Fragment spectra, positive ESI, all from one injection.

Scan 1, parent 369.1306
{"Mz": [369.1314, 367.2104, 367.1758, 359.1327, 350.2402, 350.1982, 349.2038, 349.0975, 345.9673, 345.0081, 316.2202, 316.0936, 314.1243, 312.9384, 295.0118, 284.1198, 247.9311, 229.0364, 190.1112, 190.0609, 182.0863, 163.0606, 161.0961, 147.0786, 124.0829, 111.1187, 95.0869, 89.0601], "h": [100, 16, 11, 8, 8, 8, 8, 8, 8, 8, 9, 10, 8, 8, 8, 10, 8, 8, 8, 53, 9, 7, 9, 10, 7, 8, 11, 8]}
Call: Ion formula probably C19H22NaO6+. Retention 273 s.

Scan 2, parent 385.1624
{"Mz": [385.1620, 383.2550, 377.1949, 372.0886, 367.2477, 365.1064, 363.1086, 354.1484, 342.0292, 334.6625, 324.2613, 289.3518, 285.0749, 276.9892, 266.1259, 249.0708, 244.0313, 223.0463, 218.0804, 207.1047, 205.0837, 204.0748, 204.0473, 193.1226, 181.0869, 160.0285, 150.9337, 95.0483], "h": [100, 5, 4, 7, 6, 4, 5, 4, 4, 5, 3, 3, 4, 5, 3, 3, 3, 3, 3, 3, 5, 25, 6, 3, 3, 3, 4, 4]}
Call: Ion formula probably C20H26NaO6+. Retention 290 s.

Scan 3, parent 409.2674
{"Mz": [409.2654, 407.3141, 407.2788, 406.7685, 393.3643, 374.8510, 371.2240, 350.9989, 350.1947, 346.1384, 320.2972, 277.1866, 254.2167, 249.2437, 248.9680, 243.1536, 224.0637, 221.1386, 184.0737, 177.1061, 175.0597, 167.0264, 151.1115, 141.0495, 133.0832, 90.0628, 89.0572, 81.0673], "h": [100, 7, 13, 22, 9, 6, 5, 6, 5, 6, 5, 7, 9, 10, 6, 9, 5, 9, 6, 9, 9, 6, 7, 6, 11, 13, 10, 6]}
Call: Precursor loses C3H9N to 350.1947. Low-mass fragments fit 151.1115 C10H15O+. Retention 396 s.

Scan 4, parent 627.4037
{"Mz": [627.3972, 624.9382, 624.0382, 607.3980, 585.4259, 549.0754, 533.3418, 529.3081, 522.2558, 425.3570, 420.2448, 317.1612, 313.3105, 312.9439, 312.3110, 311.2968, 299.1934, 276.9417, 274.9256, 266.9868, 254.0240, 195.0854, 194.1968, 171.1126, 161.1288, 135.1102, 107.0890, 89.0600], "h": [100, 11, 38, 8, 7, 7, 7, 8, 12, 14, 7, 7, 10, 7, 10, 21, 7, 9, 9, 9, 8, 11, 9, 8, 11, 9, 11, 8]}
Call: Precursor loses HF to 607.3980. Low-mass fragments fit 171.1126 C8H15N2O2+, 89.0600 C4H9O2+. Possible markers: 89.0600 (polyethylene glycol unit). Retention 460 s.
